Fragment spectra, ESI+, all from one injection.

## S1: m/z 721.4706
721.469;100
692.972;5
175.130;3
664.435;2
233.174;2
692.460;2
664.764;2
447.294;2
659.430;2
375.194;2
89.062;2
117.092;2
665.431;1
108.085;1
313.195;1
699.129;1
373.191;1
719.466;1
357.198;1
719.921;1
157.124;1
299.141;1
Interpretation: Low-mass fragments fit 117.092 C6H13O2+. RT 8.5 min.

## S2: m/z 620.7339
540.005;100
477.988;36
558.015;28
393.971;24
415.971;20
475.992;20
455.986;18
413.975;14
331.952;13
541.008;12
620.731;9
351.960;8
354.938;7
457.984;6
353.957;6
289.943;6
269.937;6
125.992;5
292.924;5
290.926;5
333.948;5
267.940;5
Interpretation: Likely inorganic or metal-containing ion. This scan alone may not settle the call. Confidence 0.76. RT 8.6 min.

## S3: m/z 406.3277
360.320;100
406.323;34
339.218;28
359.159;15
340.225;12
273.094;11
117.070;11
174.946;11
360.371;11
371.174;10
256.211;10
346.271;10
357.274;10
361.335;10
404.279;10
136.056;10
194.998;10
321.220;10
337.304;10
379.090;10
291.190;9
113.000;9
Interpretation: Ion formula probably C23H45NNaO3+. Another ion of the same compound would help confirm this. RT 8.5 min.

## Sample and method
Organism: Mus musculus
Instrument: maXis
Time: day of treatment: d7
Treatment: 3SL in drinking water
Treatment stage: Treatment
Method: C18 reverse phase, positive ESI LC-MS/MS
Material: feces
Repository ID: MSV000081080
